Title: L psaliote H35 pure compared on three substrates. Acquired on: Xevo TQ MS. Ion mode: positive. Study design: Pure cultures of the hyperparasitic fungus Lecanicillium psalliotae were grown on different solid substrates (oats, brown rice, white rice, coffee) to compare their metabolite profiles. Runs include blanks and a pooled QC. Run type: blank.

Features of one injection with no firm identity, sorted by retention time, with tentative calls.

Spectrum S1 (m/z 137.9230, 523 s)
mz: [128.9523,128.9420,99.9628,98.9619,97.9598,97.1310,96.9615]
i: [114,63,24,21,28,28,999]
Likely inorganic or metal-containing ion.

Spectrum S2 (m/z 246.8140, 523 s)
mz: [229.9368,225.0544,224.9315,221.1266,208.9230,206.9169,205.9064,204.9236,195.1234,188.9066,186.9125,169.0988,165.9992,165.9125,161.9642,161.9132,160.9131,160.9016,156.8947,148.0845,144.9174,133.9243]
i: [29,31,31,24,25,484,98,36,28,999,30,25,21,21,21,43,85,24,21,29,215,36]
Likely inorganic or metal-containing ion.

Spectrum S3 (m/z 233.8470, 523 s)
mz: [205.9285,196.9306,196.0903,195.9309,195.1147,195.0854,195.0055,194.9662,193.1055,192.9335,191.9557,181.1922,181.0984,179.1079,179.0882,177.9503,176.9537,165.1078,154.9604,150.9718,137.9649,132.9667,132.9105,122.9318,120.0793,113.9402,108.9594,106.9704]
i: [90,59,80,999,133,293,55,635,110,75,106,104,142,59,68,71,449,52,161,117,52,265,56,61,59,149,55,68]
Likely inorganic or metal-containing ion.

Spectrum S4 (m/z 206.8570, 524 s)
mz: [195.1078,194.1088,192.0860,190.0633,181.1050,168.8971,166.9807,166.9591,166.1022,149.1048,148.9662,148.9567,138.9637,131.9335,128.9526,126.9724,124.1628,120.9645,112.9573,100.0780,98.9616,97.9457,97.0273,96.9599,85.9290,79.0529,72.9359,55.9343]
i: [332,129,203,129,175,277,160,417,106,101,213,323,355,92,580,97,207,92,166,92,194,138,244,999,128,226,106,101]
Likely inorganic or metal-containing ion.

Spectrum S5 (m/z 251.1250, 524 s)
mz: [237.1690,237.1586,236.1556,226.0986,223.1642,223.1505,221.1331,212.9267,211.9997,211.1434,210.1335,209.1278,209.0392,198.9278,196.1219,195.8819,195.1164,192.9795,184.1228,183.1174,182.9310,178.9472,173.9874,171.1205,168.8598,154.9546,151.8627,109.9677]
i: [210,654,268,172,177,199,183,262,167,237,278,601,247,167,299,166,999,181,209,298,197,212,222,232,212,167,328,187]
No confident formula. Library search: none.

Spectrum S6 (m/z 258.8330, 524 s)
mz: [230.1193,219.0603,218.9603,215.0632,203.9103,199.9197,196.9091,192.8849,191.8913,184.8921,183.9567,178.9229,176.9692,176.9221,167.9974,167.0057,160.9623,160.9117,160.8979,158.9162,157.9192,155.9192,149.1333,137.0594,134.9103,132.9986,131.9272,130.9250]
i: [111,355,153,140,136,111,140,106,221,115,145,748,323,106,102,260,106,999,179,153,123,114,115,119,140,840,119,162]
Likely inorganic or metal-containing ion.

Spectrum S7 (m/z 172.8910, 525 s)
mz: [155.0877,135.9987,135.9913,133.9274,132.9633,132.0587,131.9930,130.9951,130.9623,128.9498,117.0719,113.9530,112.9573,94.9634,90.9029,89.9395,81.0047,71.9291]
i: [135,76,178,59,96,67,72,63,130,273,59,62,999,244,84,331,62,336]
Likely inorganic or metal-containing ion.

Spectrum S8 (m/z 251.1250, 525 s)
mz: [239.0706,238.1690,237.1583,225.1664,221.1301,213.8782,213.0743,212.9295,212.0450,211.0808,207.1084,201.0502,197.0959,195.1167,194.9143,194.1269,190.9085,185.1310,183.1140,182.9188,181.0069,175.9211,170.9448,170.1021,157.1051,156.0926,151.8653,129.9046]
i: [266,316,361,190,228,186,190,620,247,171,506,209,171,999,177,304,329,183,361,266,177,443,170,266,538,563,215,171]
No confident formula. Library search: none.

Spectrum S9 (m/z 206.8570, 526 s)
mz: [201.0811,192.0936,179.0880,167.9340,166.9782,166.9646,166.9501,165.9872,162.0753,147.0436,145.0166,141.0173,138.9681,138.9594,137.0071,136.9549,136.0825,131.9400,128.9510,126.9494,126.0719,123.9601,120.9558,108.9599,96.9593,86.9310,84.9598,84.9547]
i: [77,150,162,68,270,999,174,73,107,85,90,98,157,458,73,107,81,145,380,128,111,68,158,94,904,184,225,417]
Likely inorganic or metal-containing ion.

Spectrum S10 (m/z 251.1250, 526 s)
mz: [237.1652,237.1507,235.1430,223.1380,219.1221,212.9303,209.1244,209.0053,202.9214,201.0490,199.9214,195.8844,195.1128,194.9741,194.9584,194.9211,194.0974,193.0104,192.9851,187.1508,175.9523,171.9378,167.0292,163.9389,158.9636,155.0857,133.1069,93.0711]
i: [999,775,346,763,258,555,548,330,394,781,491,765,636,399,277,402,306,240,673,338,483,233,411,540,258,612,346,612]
No confident formula. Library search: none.

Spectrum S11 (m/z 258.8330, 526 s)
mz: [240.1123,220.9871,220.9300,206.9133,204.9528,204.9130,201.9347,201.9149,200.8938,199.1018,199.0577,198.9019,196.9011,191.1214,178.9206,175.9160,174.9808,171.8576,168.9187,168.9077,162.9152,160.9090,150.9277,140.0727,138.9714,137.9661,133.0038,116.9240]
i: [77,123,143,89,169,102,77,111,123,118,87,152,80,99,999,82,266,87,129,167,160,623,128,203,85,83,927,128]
Likely inorganic or metal-containing ion.

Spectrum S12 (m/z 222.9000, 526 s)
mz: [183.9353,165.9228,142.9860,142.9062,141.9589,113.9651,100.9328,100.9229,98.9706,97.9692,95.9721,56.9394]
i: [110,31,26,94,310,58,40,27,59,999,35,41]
Likely inorganic or metal-containing ion.

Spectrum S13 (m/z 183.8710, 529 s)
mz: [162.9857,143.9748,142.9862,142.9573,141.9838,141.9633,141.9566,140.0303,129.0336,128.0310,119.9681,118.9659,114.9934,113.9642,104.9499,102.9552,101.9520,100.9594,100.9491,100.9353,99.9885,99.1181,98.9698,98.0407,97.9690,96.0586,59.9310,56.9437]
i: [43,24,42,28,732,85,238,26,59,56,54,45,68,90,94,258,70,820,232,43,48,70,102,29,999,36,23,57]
Likely inorganic or metal-containing ion.

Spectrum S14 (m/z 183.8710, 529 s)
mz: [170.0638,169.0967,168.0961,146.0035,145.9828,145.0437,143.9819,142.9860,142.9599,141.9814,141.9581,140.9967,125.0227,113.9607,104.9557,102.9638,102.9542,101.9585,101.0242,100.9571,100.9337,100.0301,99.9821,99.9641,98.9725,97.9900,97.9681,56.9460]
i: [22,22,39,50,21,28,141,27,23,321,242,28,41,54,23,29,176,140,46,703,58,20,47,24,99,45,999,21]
Likely inorganic or metal-containing ion.

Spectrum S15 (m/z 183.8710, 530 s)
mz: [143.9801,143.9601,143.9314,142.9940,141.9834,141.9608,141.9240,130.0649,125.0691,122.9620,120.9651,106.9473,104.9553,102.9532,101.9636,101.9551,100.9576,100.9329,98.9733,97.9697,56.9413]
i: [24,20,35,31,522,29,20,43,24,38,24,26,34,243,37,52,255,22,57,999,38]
Likely inorganic or metal-containing ion.
